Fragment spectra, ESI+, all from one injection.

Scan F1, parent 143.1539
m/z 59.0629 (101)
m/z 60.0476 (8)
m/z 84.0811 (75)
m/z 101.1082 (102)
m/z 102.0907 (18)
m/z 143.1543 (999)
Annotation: C8H19N2+; most likely C8H18N2 as [M+H]+. No structure assigned. Likely class: Organonitrogen compounds. (p = 0.87). RT 3.0 min.
Annotated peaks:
m/z 143.1543 C8H19N2+ (precursor)
m/z 101.1082 C5H13N2+ loss of C3H6
m/z 84.0811 C5H10N+ loss of C3H9N
Chance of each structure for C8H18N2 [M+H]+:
N,N'-di(propan-2-yl)ethene-1,2-diamine, CC(C)NC=CNC(C)C 0.06
N,N'-di(propan-2-yl)ethanimidamide, CC(=NC(C)C)NC(C)C 0.06
something else 0.88

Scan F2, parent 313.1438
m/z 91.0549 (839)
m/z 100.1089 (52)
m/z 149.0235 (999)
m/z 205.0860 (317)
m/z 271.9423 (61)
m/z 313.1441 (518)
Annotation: [M+H]+ of C19H20O4; probably Benzyl butyl phthalate, CCCCOC(=O)c1ccccc1C(=O)OCc1ccccc1 or a near isomer. Likely class: Benzene and substituted derivatives. (p = 0.81). RT 3.0 min.
Annotated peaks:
m/z 313.1441 C19H21O4+ (precursor)
m/z 205.0860 C12H13O3+
m/z 149.0235 C8H5O3+
m/z 91.0549 C7H7+
Chance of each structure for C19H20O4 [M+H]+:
Benzyl butyl phthalate, CCCCOC(=O)c1ccccc1C(=O)OCc1ccccc1 0.45
something else 0.55

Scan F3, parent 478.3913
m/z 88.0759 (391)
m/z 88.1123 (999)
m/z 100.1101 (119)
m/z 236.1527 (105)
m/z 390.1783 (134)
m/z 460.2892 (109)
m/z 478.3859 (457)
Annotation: Best ion formula, uncertain: C29H52NO4+. (p = 0.87). RT 3.0 min.
Annotated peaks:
m/z 478.3859 C29H52NO4+ (precursor)
m/z 88.1123 C5H14N+
m/z 88.0759 C4H10NO+

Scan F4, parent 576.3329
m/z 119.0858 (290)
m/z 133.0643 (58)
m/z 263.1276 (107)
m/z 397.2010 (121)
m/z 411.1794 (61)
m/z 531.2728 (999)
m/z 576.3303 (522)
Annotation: Mass differences fit C2H7N to 531.2728. Low-mass fragments fit 119.0858 C9H11+. Ranked ion formulas (unconfirmed): C35H46NO6+ (score 0.29, explains 100%). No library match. RT 3.0 min.

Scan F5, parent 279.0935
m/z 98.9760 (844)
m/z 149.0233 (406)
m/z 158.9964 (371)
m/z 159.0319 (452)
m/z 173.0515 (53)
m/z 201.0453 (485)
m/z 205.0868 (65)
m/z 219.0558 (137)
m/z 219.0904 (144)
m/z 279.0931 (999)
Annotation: The ion is C18H16OP+. Some main peaks are unassigned, so the spectrum may be mixed. RT 3.0 min.

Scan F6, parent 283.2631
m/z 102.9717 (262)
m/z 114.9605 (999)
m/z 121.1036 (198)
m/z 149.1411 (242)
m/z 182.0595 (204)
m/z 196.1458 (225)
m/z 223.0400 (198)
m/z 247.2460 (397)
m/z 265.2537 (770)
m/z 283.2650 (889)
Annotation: Mass differences fit H2O to 265.2537. Formula: undetermined. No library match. RT 3.0 min.

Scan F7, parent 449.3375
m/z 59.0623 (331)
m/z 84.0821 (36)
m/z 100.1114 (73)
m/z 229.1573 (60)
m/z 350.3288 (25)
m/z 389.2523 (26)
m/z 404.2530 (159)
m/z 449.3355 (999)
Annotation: Best ion formula, uncertain: C26H45N2O4+. Another ion of the same compound would help confirm this. RT 3.0 min.

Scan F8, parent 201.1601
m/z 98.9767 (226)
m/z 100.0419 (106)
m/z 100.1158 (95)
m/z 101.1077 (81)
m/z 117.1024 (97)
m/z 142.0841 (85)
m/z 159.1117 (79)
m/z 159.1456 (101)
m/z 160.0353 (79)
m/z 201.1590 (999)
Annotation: Best ion formula, uncertain: C10H21N2O2+. RT 3.0 min.

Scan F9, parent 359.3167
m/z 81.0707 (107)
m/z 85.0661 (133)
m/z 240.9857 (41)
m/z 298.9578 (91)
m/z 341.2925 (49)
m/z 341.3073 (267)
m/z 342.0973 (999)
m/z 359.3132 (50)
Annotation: The ion is C21H43O4+. This scan alone may not settle the call. RT 3.0 min.

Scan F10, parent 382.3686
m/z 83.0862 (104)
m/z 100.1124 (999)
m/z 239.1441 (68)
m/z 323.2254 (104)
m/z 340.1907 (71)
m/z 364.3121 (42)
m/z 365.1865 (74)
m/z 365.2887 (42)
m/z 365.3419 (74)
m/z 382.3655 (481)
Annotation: Best ion formula, uncertain: C24H48NO2+. This scan alone may not settle the call. (p = 0.73). RT 3.0 min.
Annotated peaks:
m/z 382.3655 C24H48NO2+ (precursor)
m/z 365.3419 C24H45O2+ loss of NH3
m/z 100.1124 C6H14N+
m/z 83.0862 C6H11+

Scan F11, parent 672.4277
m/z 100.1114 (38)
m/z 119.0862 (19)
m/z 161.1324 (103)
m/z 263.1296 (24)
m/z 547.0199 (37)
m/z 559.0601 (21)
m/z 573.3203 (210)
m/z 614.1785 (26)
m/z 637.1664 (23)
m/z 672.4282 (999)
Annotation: Low-mass fragments fit 161.1324 C12H17+, 119.0862 C9H11+, 100.1114 C6H14N+. Formula: undetermined. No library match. RT 3.1 min.

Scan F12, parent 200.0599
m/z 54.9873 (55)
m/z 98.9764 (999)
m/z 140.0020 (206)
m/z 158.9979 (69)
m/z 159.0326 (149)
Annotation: Likely calcium adduct ion: CaC7H14NO3+. (p = 0.58). RT 3.1 min.

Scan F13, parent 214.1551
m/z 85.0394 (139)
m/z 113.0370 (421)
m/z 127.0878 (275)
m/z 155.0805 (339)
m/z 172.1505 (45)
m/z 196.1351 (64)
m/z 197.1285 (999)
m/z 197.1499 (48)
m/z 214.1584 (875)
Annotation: Mass differences fit NH3 to 197.1285, C3H9N to 155.0805. Low-mass fragments fit 127.0878 C6H11N2O+, 85.0394 C3H5N2O+. Formula: undetermined. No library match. RT 3.1 min.

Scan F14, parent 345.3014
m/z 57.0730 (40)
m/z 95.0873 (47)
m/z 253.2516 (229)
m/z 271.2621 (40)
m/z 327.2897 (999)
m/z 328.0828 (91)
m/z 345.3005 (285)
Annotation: Tentatively the lipid MG 17:0 (C20H40O4, [M+H]+). (p = 0.62). RT 3.1 min.
Annotated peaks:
m/z 345.3005 C20H41O4+ (precursor)
m/z 327.2897 C20H39O3+ loss of H2O
m/z 271.2621 C17H35O2+ loss of C3H6O2
m/z 253.2516 C17H33O+ loss of C3H8O3

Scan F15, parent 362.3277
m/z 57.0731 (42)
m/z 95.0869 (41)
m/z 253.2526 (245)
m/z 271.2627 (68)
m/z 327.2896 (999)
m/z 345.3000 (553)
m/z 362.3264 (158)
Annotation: Likely the lipid MG 17:0 (C20H40O4, [M+NH4]+). (p = 0.83). RT 3.1 min.
Annotated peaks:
m/z 362.3264 C20H44NO4+ (precursor)
m/z 345.3000 C20H41O4+ loss of NH3
m/z 327.2896 C20H39O3+ loss of H2O + NH3
m/z 271.2627 C17H35O2+ loss of C3H9NO2
m/z 253.2526 C17H33O+

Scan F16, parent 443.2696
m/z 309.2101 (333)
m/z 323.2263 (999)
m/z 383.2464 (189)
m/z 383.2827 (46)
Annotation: Ranked ion formulas (unconfirmed): C21H39N4O4S+ (score 0.13, explains 100%). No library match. RT 3.1 min.

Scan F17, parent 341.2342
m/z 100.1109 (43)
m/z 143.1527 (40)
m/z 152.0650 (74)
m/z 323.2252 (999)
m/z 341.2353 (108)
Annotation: Mass differences fit H2O to 323.2252. Ranked ion formulas (unconfirmed): C20H29N4O+ (score 0.92, explains 51%). The first would be C20H28N4O as [M+H]+. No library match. RT 3.2 min.

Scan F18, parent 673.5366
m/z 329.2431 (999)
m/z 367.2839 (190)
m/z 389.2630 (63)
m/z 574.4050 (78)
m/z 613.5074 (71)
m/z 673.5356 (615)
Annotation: Ranked ion formulas (unconfirmed): C37H73N2O8+ (score 0.24, explains 84%). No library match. RT 3.2 min.

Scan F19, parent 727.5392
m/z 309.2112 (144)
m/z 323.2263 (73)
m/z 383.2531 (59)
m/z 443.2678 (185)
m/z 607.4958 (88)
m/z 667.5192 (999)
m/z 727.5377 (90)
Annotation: Mass differences fit C2H4O2 to 667.5192. Ranked ion formulas (unconfirmed): C40H76N2O7P+ (score 0.25, explains 100%). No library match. RT 3.2 min.

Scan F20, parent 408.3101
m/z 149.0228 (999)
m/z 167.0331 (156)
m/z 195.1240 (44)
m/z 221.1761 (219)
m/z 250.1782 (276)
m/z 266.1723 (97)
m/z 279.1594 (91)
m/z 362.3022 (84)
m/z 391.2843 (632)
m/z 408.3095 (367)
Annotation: C24H42NO4+; most likely C24H38O4 as [M+NH4]+. No structure assigned. Likely class: Benzene and substituted derivatives. (p = 0.86). RT 3.2 min.
Annotated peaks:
m/z 408.3095 C24H42NO4+ (precursor)
m/z 391.2843 C24H39O4+ loss of NH3
m/z 279.1594 C16H23O4+
m/z 221.1761 C11H25O4+
m/z 167.0331 C8H7O4+
m/z 149.0228 C8H5O3+
Chance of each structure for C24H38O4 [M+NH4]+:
Bis(2-ethylhexyl) terephthalate, CCCCC(CC)COC(=O)c1ccc(C(=O)OCC(CC)CCCC)cc1 0.30
bis(2-ethylhexyl) benzene-1,3-dicarboxylate, CCCCC(CC)COC(=O)c1cccc(C(=O)OCC(CC)CCCC)c1 0.09
dioctyl benzene-1,4-dicarboxylate, CCCCCCCCOC(=O)c1ccc(C(=O)OCCCCCCCC)cc1 0.06
bis(6-methylheptyl) benzene-1,3-dicarboxylate, CC(C)CCCCCOC(=O)c1cccc(C(=O)OCCCCCC(C)C)c1 0.04
dioctyl benzene-1,3-dicarboxylate, CCCCCCCCOC(=O)c1cccc(C(=O)OCCCCCCCC)c1 0.04
something else 0.47

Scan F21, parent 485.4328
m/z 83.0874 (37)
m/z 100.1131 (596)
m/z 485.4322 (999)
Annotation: Best ion formula, uncertain: C28H57N2O4+. This scan alone may not settle the call. (p = 0.82). RT 3.3 min.
Annotated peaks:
m/z 485.4322 C28H57N2O4+ (precursor)
m/z 100.1131 C6H14N+

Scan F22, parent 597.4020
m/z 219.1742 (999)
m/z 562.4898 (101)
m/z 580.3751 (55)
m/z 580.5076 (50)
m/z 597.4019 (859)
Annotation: Ranked ion formulas (unconfirmed): C34H53N4O5+ (score 0.29, explains 58%). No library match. RT 3.3 min.

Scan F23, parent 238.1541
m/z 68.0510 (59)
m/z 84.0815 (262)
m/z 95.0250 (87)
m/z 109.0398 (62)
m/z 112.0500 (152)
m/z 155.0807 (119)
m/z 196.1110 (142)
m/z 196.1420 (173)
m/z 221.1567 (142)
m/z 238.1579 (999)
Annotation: Low-mass fragments fit 112.0500 C4H6N3O+, 109.0398 C5H5N2O+, 84.0815 C5H10N+. Often a marker: 84.0815 (lysine or pipecolate immonium); isomers are possible. Formula: undetermined. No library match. RT 3.3 min.

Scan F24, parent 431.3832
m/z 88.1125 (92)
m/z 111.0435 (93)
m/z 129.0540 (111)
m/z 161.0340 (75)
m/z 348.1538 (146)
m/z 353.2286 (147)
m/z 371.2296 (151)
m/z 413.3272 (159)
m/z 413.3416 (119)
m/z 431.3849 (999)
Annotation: Low-mass fragments fit 88.1125 C5H14N+. Formula: undetermined. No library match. RT 3.3 min.

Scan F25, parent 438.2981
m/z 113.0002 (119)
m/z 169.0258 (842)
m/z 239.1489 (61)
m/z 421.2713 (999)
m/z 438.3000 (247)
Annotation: Best ion formula, uncertain: C21H45NO6P+. The call may need more than this one scan. (p = 0.76). RT 3.3 min.
Annotated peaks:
m/z 438.3000 C21H45NO6P+ (precursor)
m/z 421.2713 C21H42O6P+ loss of NH3
m/z 169.0258 C4H10O5P+
m/z 113.0002 CH6O4P+

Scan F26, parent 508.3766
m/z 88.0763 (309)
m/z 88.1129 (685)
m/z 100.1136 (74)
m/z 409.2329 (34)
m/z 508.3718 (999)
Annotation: Low-mass fragments fit 88.1129 C5H14N+, 88.0763 C4H10NO+. Ranked ion formulas (unconfirmed): C26H55NO6P+ (score 0.32, explains 46%). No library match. RT 3.3 min.

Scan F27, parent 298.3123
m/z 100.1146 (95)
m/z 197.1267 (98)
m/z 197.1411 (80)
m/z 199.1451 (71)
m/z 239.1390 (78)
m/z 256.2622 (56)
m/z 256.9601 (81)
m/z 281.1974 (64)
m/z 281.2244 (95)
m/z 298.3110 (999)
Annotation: Best ion formula, uncertain: C19H40NO+. This scan alone may not settle the call. RT 3.3 min.

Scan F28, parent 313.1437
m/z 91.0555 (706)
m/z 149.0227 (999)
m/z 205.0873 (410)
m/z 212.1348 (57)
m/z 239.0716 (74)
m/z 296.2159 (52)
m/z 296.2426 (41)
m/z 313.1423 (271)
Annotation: [M+H]+ of C19H20O4; probably Benzyl butyl phthalate, CCCCOC(=O)c1ccccc1C(=O)OCc1ccccc1 or a near isomer. Likely class: Benzene and substituted derivatives. This scan alone may not settle the call. (p = 0.80). RT 3.3 min.
Annotated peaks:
m/z 313.1423 C19H21O4+ (precursor)
m/z 239.0716 C15H11O3+ loss of C4H10O
m/z 205.0873 C12H13O3+
m/z 149.0227 C8H5O3+
Chance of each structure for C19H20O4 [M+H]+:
Benzyl butyl phthalate, CCCCOC(=O)c1ccccc1C(=O)OCc1ccccc1 0.80
something else 0.20

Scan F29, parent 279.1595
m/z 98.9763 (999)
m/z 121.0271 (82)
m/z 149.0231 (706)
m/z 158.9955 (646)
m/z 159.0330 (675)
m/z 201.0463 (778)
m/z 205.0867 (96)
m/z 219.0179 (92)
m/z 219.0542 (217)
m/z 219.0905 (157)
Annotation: Best ion formula, uncertain: C16H23O4+. Possibly formed in the source. Some main peaks are unassigned, so the spectrum may be mixed. RT 3.4 min.

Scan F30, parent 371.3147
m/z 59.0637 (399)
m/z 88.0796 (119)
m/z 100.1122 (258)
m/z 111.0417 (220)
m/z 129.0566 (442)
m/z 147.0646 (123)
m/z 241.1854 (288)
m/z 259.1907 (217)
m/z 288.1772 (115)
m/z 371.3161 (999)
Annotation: The ion is C22H43O4+. This scan alone may not settle the call. RT 3.4 min.

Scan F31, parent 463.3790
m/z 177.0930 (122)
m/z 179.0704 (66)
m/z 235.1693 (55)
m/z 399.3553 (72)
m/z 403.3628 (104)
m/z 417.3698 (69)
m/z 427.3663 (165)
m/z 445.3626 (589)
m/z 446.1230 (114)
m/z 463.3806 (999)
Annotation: Best ion formula, uncertain: C29H51O4+. RT 3.4 min.

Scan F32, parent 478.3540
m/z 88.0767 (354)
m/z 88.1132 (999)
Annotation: Low-mass fragments fit 88.1132 C5H14N+, 88.0767 C4H10NO+. Formula: undetermined. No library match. RT 3.4 min.

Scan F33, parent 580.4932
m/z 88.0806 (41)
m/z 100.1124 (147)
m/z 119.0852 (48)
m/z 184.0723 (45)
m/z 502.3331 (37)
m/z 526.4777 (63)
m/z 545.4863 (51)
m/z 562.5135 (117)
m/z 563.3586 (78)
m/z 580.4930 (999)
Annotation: Low-mass fragments fit 119.0852 C9H11+, 100.1124 C6H14N+. Formula: undetermined. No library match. RT 3.4 min.

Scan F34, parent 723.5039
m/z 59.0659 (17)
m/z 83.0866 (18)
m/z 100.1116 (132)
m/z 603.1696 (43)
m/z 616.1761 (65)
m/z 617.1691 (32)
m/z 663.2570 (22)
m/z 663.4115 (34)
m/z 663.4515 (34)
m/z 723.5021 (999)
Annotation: Low-mass fragments fit 100.1116 C6H14N+, 83.0866 C6H11+. Formula: undetermined. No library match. RT 3.4 min.

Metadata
Organism or sample type: Homo sapiens
Run details: treatment: peak exercise; method: reversed-phase LC-MS, positive mode, QTOF; material: plasma; clinical group: scleroderma, low risk of PAH
Dataset: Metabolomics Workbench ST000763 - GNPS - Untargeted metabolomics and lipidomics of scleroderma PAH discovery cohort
